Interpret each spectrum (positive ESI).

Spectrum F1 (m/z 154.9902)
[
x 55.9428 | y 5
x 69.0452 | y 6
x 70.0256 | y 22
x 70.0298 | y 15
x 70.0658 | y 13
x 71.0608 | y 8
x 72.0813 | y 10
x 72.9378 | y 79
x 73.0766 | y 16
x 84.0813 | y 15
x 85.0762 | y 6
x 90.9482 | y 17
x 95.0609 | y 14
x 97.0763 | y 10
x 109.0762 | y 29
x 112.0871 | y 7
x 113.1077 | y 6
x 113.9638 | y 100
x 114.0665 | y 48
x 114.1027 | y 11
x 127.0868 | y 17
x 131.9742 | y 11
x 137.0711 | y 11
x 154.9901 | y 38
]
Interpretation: Not annotated. RT 10.9 min.

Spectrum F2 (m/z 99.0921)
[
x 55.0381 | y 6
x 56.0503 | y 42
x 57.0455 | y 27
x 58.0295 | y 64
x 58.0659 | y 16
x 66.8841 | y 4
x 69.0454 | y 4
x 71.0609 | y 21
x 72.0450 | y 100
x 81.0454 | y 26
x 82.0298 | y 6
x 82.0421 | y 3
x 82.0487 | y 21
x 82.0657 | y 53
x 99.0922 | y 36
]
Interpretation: Composition C5H11N2+; not identified further. RT 10.9 min.

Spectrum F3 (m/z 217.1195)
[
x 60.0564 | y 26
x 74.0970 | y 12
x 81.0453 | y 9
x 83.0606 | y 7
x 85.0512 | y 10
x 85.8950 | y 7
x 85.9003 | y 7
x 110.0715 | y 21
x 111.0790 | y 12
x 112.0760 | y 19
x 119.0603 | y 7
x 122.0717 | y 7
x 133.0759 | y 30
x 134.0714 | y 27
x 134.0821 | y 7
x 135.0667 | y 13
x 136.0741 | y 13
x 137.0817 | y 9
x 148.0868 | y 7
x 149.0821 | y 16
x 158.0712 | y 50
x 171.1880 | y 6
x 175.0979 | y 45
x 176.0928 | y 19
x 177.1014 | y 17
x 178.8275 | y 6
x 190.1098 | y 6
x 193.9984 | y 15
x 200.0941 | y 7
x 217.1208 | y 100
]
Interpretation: Ion formula probably C10H13N6+. RT 10.9 min.
Peak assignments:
  m/z 81.0453 C4H5N2+
  m/z 83.0606 C4H7N2+
  m/z 110.0715 C5H8N3+
  m/z 119.0603 C7H7N2+
  m/z 122.0717 C6H8N3+
  m/z 133.0759 C8H9N2+
  m/z 134.0714 C7H8N3+
  m/z 135.0667 C6H7N4+
  m/z 136.0741 C6H8N4+•
  m/z 137.0817 C6H9N4+
  m/z 148.0868 C8H10N3+
  m/z 149.0821 C7H9N4+
  m/z 158.0712 C9H8N3+
  m/z 175.0979 C9H11N4+
  m/z 176.0928 C8H10N5+
  m/z 177.1014 C8H11N5+•
  m/z 190.1098 C9H12N5+
  m/z 200.0941 C10H10N5+
  m/z 217.1208 C10H13N6+ precursor

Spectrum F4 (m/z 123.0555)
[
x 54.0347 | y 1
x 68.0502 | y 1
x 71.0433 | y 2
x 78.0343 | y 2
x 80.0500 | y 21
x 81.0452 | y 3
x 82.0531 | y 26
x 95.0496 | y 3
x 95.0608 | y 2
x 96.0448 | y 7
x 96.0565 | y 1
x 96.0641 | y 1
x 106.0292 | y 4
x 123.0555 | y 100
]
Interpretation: Likely Nicotinamide, NC(=O)c1cccnc1 (C6H6N2O, [M+H]+). Class: Pyridines and derivatives. RT 10.9 min.
Structure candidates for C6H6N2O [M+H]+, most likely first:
  Nicotinamide, NC(=O)c1cccnc1, p=89%
  none of these, p=11%
Peak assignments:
  m/z 78.0343 C5H4N+
  m/z 80.0500 C5H6N+
  m/z 81.0452 C4H5N2+
  m/z 95.0608 C5H7N2+
  m/z 96.0448 C5H6NO+
  m/z 106.0292 C6H4NO+
  m/z 123.0555 C6H7N2O+ precursor

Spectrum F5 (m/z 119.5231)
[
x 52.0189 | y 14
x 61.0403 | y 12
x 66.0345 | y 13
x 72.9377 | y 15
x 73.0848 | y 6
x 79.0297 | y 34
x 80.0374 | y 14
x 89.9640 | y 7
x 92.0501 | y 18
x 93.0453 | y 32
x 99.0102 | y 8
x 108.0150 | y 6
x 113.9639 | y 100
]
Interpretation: No annotation. RT 11.0 min.

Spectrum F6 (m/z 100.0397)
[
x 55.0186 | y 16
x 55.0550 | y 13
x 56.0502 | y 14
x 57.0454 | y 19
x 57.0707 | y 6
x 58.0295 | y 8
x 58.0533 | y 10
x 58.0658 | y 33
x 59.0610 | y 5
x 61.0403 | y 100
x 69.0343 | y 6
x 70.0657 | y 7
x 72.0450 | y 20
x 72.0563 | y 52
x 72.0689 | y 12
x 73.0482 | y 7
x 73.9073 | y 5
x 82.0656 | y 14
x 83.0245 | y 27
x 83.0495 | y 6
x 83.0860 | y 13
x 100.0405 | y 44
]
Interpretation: Ion formula probably C4H6NO2+. The call may need more than this one scan. RT 11.0 min.

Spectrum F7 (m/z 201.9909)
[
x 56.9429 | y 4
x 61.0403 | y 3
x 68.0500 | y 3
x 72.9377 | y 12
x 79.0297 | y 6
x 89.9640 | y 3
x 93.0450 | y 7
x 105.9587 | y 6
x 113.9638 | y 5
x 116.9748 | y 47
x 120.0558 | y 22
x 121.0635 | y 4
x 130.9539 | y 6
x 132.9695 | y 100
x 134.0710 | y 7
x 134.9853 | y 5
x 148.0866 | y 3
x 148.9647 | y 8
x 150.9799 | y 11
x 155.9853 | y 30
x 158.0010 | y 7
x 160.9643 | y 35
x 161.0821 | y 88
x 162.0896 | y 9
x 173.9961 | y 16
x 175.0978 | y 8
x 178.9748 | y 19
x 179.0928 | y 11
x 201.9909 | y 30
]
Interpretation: Probably not a sample metabolite as such: iron adduct ion, FeC4H8N3O3+. RT 11.0 min.

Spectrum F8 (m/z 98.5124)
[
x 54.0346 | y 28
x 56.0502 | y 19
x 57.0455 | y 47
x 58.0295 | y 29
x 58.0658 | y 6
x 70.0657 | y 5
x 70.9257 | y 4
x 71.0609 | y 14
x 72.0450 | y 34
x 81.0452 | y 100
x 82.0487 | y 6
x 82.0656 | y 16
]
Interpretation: No confident match or formula. RT 11.1 min.

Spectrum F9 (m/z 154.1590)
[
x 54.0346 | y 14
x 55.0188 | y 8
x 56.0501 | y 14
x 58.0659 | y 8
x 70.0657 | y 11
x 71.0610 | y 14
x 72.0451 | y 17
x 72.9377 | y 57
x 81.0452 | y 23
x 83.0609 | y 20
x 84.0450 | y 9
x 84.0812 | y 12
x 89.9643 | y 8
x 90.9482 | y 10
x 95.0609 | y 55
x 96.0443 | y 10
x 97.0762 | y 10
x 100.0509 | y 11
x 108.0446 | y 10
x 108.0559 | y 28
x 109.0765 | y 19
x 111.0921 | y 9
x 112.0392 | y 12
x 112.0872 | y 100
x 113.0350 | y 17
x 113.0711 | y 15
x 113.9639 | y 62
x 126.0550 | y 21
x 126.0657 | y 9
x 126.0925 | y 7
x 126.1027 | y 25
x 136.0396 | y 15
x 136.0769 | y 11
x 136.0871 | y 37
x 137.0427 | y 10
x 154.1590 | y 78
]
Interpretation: Ion formula probably C10H20N+. Some main peaks are unassigned, so the spectrum may be mixed. RT 11.2 min.

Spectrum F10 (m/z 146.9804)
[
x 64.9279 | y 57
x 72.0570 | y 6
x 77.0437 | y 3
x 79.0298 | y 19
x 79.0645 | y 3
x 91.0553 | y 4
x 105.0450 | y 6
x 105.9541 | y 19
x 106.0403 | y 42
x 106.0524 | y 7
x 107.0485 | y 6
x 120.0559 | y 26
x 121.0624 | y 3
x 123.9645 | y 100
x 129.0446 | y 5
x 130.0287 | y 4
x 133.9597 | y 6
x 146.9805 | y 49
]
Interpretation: Probably not a sample metabolite as such: magnesium adduct ion, MgC2H4N2O2Cl+. RT 11.2 min.

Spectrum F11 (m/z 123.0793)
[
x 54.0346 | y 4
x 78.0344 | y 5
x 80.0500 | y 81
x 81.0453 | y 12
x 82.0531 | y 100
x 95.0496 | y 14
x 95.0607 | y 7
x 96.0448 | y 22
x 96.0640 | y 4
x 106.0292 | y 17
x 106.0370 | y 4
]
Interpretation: Small ions: 95.0607 C5H7N2+, 95.0496 C6H7O+, 81.0453 C4H5N2+, 80.0500 C5H6N+, 78.0344 C5H4N+. RT 11.3 min.

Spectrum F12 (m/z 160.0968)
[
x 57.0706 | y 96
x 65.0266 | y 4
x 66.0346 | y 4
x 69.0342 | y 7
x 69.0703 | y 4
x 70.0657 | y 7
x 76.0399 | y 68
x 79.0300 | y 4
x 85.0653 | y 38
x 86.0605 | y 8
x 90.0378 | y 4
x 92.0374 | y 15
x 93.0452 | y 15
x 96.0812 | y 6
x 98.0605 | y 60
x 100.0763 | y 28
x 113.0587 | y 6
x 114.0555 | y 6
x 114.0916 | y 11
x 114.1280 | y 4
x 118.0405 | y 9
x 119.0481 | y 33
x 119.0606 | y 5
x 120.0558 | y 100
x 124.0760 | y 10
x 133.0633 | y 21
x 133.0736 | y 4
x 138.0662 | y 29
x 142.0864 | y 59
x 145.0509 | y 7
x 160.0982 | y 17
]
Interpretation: Ion C7H14NO3+, likely [M+H]+ of C7H13NO3; structure open. RT 11.3 min.
Peak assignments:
  m/z 57.0706 C4H9+
  m/z 69.0342 C4H5O+
  m/z 70.0657 C4H8N+
  m/z 76.0399 C2H6NO2+
  m/z 85.0653 C5H9O+
  m/z 86.0605 C4H8NO+
  m/z 96.0812 C6H10N+
  m/z 98.0605 C5H8NO+
  m/z 100.0763 C5H10NO+
  m/z 114.0555 C5H8NO2+
  m/z 114.0916 C6H12NO+
  m/z 124.0760 C7H10NO+
  m/z 142.0864 C7H12NO2+
  m/z 160.0982 C7H14NO3+ precursor

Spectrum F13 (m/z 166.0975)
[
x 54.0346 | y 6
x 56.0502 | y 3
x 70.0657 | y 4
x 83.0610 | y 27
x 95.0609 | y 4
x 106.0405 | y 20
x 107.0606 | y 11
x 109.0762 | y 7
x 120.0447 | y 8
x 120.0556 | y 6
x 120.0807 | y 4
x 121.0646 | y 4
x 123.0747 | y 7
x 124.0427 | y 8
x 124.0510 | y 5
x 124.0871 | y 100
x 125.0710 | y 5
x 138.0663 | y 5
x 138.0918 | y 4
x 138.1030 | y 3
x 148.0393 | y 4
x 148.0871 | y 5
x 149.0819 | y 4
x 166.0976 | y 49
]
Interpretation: Ion C8H12N3O+, likely [M+H]+ of C8H11N3O; structure open. RT 11.3 min.
Peak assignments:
  m/z 54.0346 C3H4N+
  m/z 83.0610 C4H7N2+
  m/z 106.0405 C5H4N3+
  m/z 107.0606 C6H7N2+
  m/z 109.0762 C6H9N2+
  m/z 120.0447 C7H6NO+
  m/z 120.0556 C6H6N3+
  m/z 124.0510 C5H6N3O+
  m/z 124.0871 C6H10N3+
  m/z 125.0710 C6H9N2O+
  m/z 138.0663 C6H8N3O+
  m/z 148.0871 C8H10N3+
  m/z 166.0976 C8H12N3O+ precursor

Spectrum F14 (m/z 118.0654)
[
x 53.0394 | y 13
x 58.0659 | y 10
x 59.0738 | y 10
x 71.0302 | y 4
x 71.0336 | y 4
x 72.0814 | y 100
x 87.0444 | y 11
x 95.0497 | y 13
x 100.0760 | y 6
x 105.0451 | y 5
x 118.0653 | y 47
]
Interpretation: Composition C8H8N+; not identified further. Some main peaks are unassigned, so the spectrum may be mixed. RT 11.3 min.

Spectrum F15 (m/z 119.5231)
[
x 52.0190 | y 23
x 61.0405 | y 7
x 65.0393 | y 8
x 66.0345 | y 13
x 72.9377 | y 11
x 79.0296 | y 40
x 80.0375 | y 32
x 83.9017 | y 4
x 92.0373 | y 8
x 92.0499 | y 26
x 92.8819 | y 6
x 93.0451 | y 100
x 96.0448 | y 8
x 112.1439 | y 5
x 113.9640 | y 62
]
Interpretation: Unassigned. RT 11.3 min.

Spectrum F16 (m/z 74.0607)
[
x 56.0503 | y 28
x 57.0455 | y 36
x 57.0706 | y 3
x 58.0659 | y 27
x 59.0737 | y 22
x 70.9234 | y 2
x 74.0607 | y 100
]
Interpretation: Ion C3H8NO+, likely [M+H]+ of C3H7NO; structure open. RT 11.3 min.

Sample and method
MS platform: Q Exactive Plus
Preparation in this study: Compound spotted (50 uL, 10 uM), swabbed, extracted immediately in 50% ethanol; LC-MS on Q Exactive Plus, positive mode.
Material: carnitine standard
Run type: standard
Method: positive mode, Q Exactive Plus
Project: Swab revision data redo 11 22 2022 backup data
Tags: mass spectrometry, Carnitine, Cyclobenzaprine, Hydroxybupropion, Phenylacetyl L-glutamine
MassIVE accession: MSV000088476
